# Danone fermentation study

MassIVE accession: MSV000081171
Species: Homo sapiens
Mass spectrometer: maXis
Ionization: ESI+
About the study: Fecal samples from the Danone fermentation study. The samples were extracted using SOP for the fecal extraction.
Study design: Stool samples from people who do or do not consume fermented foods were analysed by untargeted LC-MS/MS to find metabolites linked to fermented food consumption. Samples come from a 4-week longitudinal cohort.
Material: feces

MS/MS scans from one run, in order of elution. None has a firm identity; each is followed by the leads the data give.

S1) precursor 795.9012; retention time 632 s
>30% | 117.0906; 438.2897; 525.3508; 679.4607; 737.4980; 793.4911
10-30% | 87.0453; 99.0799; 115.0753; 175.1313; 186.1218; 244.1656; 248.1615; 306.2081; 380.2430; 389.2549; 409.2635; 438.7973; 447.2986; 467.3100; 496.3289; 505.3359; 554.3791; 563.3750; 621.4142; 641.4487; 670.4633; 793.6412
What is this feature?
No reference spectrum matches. No formula scored well. By mass alone: 117.0906 C6H13O2+, 115.0753 C6H11O2+, 99.0799 C6H11O+.

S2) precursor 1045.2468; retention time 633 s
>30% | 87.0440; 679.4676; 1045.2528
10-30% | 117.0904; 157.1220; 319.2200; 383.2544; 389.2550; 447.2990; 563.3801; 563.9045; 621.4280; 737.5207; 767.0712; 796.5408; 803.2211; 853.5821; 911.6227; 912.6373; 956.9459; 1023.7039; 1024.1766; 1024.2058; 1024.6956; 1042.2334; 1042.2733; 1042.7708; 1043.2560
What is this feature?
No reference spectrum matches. No formula scored well. By mass alone: 157.1220 C9H17O2+, 117.0904 C6H13O2+, 87.0440 C4H7O2+.

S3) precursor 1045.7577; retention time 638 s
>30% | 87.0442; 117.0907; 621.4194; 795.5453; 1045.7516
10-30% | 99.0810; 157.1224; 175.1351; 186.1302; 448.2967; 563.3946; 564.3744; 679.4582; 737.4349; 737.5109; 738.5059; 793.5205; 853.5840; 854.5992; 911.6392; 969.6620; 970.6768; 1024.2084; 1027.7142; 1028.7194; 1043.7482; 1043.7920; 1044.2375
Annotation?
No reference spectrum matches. No formula scored well. By mass alone: 117.0907 C6H13O2+, 87.0442 C4H7O2+.

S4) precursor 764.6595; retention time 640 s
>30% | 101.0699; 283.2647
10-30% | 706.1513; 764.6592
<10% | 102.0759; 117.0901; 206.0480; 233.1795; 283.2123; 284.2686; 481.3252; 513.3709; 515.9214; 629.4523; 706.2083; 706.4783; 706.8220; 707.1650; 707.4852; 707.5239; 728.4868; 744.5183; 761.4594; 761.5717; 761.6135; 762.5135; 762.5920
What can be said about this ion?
Tentative composition C43H90NO9+. Some main peaks are unassigned, so the spectrum may be mixed.

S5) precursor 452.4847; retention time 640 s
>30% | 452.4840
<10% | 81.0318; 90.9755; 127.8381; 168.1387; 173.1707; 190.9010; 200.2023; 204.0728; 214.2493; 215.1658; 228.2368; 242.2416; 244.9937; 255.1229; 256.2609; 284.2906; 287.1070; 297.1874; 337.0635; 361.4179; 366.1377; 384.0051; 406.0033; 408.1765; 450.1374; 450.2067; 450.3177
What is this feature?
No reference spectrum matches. No formula scored well. Mass differences fit C3H9NO2 to 361.4179.

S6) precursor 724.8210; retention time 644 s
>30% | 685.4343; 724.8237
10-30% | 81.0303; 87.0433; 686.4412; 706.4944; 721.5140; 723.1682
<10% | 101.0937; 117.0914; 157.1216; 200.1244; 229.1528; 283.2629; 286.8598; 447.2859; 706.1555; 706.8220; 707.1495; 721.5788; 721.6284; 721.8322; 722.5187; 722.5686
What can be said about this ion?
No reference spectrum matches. No formula scored well. By mass alone: 157.1216 C9H17O2+, 87.0433 C4H7O2+.

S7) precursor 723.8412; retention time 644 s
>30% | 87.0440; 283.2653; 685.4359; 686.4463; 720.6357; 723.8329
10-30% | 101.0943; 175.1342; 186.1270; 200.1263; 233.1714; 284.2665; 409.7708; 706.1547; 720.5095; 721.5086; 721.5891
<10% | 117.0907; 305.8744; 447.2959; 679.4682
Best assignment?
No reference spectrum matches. No formula scored well. By mass alone: 117.0907 C6H13O2+, 87.0440 C4H7O2+.

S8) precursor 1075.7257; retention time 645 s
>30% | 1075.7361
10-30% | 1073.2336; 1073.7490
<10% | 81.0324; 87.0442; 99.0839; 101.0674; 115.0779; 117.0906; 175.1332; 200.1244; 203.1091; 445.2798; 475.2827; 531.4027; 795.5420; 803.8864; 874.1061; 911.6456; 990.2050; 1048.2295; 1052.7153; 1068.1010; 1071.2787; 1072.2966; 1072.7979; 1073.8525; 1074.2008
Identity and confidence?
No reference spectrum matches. No formula scored well. By mass alone: 117.0906 C6H13O2+, 87.0442 C4H7O2+.

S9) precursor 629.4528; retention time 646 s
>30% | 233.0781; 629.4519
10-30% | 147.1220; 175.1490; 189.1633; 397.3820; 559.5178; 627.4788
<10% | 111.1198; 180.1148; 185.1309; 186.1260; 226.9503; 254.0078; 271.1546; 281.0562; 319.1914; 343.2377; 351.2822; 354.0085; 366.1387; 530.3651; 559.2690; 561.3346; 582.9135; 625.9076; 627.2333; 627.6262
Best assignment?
Tentative composition C37H61N2O6+. This scan alone may not settle the call.

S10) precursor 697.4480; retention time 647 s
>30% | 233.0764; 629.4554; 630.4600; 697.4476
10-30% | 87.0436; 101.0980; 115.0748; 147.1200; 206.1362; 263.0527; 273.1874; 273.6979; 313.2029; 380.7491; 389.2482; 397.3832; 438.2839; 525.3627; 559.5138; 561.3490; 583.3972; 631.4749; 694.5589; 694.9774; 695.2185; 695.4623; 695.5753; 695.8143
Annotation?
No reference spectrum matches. No formula scored well. By mass alone: 115.0748 C6H11O2+, 87.0436 C4H7O2+.

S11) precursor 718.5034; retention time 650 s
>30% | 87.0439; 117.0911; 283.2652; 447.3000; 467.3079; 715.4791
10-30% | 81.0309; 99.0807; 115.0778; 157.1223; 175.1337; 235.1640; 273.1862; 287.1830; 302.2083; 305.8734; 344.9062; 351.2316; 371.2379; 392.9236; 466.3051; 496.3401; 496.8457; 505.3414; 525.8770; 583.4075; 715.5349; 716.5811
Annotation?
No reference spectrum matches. No formula scored well. By mass alone: 117.0911 C6H13O2+, 99.0807 C6H11O+, 87.0439 C4H7O2+.

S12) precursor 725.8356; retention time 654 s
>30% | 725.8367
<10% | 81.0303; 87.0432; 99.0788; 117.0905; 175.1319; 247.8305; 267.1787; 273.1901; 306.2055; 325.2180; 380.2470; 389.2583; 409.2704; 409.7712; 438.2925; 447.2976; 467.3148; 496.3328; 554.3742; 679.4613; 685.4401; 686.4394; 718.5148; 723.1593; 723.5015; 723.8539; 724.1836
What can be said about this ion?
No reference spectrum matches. No formula scored well. By mass alone: 117.0905 C6H13O2+, 87.0432 C4H7O2+.

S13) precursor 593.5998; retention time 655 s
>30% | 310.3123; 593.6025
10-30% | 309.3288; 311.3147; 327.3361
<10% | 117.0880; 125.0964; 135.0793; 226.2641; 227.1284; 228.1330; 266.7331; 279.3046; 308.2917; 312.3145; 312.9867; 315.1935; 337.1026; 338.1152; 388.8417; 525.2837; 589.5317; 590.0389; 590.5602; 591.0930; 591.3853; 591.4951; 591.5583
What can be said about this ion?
Ion formula C38H77N2O2+; adduct and structure open. This scan alone may not settle the call.

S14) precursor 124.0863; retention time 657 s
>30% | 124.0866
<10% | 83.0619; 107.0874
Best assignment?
Ion formula C6H10N3+; adduct and structure open. This scan alone may not settle the call.

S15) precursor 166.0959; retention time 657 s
>30% | 124.0863 [C6H10N3+ (loss of C2H2O)]; 166.0965 [precursor]
10-30% | 125.0730
<10% | 83.0570; 84.0434 [C4H6NO+ (loss of C4H6N2)]; 107.0598; 123.0788; 148.0858 [C8H10N3+ (loss of H2O)]; 150.0872
Identity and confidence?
Ion C8H12N3O+, likely [M+H]+ of C8H11N3O; structure open.
Structure candidates for C8H11N3O [M+H]+, most likely first: CC(=O)Nc1ccc(C)c(N)n1 (in silico) (8%); CC(=O)Nc1cc(C)cc(N)n1 (in silico) (4%); CC(=O)Nc1nc(N)ccc1C (in silico) (3%); not listed (85%)
